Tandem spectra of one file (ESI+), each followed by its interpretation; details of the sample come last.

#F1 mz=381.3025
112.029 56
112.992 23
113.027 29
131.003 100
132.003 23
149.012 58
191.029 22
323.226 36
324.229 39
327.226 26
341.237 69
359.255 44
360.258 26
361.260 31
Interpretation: Best ion formula, uncertain: C21H42NaO4+. This ion alone may not settle the call. Much of the strong signal is not assigned to this ion. It comes off at 8.4 min.

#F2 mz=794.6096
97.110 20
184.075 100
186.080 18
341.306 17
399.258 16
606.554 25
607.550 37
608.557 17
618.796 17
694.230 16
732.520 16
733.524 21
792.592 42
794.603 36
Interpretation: Tentatively the lipid LPC 38:5 (C46H84NO7P, [M+H]+). It comes off at 8.1 min.

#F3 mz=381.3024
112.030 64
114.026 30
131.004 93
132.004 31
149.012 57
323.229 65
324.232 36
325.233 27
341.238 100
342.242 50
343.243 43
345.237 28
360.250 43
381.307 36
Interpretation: Best ion formula, uncertain: C21H42NaO4+. This ion alone may not settle the call. Much of the strong signal is not assigned to this ion. It comes off at 8.4 min.

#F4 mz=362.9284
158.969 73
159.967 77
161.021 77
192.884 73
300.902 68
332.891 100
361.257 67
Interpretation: Reads as inorganic or metal-containing ion. Confidence 0.65. It comes off at 8.8 min.

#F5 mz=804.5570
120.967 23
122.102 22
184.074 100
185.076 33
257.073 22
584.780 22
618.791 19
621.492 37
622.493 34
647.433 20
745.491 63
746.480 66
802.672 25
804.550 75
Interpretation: Best ion formula, uncertain: C44H80NNaO8P+. It comes off at 8.2 min.

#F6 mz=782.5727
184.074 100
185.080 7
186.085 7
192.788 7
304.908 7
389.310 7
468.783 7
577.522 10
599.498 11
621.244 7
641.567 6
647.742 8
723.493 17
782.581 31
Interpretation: Likely the lipid PC 36:4 (C44H80NO8P, [M+H]+). Confidence 0.77. It comes off at 8.1 min.
Peak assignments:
- 184.074 C5H15NO4P+
- 577.522 C37H69O4+
- 641.567 C39H78O4P+
- 782.581 precursor

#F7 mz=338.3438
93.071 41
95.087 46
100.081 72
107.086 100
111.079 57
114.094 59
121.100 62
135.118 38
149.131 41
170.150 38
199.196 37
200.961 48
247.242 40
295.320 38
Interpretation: Tentatively the lipid FA 22:1 amide (C22H43NO, [M+H]+). Much of the strong signal is not assigned to this ion. It comes off at 9.1 min.

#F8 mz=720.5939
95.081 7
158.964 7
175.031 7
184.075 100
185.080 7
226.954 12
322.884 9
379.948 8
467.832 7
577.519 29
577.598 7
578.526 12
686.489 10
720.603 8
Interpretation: Tentatively the lipid PC O-32:0 (C40H82NO7P, [M+H]+). Confidence 0.57. It comes off at 8.6 min.
Peak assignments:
- 184.075 C5H15NO4P+
- 577.519 C37H69O4+
- 577.598 C39H77O2+

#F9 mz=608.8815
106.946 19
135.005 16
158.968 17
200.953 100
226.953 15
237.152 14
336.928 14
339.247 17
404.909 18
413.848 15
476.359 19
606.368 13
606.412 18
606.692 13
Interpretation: Reads as inorganic or metal-containing ion. Confidence 0.65. It comes off at 9.4 min.

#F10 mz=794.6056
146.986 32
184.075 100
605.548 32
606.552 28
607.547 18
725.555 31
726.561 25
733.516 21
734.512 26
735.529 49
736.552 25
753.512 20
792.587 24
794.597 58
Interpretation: Losses from the precursor: C3H9N to 735.529. No confident formula. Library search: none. It comes off at 9.2 min.

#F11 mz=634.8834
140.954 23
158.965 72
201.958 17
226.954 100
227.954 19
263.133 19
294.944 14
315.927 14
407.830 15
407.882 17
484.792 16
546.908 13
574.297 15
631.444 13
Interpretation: Reads as inorganic or metal-containing ion. Confidence 0.65. It comes off at 9.4 min.

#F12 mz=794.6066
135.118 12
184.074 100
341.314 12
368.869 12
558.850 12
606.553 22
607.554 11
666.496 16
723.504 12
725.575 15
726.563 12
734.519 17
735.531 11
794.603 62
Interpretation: Losses from the precursor: C3H9N to 735.531. No confident formula. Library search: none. It comes off at 9.1 min.

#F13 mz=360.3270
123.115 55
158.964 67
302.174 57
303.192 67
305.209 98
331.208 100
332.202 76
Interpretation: Best ion formula, uncertain: C22H43NNaO+. This ion alone may not settle the call. Much of the strong signal is not assigned to this ion. It comes off at 9.1 min.

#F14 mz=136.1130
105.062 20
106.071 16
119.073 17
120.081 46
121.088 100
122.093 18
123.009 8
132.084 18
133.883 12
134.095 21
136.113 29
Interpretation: The ion is C9H14N+. A better scan would help confirm this. It comes off at 8.5 min.

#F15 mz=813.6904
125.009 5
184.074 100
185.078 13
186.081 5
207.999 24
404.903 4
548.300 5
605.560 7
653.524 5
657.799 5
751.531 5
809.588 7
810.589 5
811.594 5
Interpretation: C47H94N2O6P+; most likely C47H93N2O6P as [M+H]+. No structure assigned. Confidence 0.81. It comes off at 9.3 min.
Peak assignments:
- 184.074 C5H15NO4P+

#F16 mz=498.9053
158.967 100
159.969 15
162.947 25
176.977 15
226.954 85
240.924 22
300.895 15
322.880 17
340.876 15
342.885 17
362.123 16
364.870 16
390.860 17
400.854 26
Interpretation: Reads as inorganic or metal-containing ion. Confidence 0.65. It comes off at 9.2 min.

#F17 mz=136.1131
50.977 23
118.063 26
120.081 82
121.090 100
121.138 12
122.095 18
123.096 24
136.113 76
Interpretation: The ion is C9H14N+. Likely class: Pyridines and derivatives. A better scan would help confirm this. Confidence 0.98. It comes off at 8.3 min.
Peak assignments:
- 120.081 C8H10N+ (loss of CH4)
- 121.090 C8H11N+•
- 136.113 precursor

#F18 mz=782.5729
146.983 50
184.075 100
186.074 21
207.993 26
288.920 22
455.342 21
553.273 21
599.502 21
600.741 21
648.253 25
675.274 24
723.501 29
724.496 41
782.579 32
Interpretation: Best ion formula, uncertain: C42H82NNaO8P+. It comes off at 8.0 min.

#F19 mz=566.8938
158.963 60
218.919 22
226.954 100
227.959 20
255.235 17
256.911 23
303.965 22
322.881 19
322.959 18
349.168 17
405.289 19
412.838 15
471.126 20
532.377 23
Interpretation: Reads as inorganic or metal-containing ion. Confidence 0.65. It comes off at 9.2 min.

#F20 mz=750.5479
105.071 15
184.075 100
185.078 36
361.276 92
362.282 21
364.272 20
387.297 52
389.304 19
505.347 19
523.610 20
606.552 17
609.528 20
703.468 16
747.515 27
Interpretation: Best ion formula, uncertain: C43H77NO7P+. It comes off at 9.3 min.

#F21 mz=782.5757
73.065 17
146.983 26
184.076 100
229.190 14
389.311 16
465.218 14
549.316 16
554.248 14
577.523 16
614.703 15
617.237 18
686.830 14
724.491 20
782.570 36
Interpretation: Likely the lipid PC 36:4 (C44H80NO8P, [M+H]+). It comes off at 8.0 min.

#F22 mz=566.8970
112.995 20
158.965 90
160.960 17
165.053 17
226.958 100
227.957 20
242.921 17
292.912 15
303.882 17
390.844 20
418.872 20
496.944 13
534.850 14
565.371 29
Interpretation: Reads as inorganic or metal-containing ion. Confidence 0.65. It comes off at 9.0 min.

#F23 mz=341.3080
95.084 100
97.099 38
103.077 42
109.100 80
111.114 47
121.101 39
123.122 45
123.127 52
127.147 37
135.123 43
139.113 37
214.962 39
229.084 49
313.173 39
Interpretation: Best ion formula, uncertain: C21H41O3+. Much of the strong signal is not assigned to this ion. It comes off at 8.4 min.

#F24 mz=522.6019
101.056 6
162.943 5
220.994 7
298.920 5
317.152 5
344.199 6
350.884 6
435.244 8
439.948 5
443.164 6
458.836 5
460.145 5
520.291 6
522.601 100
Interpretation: Best ion formula, uncertain: C36H76N+. It comes off at 8.2 min.

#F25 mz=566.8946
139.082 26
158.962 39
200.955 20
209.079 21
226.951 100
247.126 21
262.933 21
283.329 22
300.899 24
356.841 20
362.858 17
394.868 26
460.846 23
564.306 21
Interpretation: Reads as inorganic or metal-containing ion. Confidence 0.65. It comes off at 9.0 min.

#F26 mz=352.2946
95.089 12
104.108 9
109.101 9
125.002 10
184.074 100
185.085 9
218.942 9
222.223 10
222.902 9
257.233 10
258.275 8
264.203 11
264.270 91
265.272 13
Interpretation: No confident formula. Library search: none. It comes off at 8.7 min.

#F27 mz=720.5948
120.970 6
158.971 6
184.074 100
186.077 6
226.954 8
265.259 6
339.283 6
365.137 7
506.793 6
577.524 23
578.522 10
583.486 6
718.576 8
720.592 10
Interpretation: Likely the lipid PC O-32:0 (C40H82NO7P, [M+H]+). Confidence 0.74. It comes off at 8.6 min.
Peak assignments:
- 120.970 C2H2O4P+
- 184.074 C5H15NO4P+
- 577.524 C37H69O4+
- 720.592 precursor

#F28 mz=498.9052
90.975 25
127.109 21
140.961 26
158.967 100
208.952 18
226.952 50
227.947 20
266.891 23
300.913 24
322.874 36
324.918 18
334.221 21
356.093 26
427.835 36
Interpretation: Reads as inorganic or metal-containing ion. Confidence 0.65. It comes off at 9.2 min.

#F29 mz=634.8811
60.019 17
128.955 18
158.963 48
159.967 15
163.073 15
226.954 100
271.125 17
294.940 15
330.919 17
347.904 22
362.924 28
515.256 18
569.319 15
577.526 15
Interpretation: Reads as inorganic or metal-containing ion. A better scan would help confirm this. Confidence 0.78. It comes off at 9.4 min.

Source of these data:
Organism: Homo sapiens
Acquired on: maXis
Preparation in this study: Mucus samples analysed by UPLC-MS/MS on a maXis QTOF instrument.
Study design: Mucus samples from cystic fibrosis patients (paired lung and sinus), non-CF sinusitis patients and healthy controls were profiled by LC-MS/MS. The design allows comparing sample site (lung vs sinus) within patients.
Material: lung mucus (sputum)
Data set: CF sinusitis samples
MassIVE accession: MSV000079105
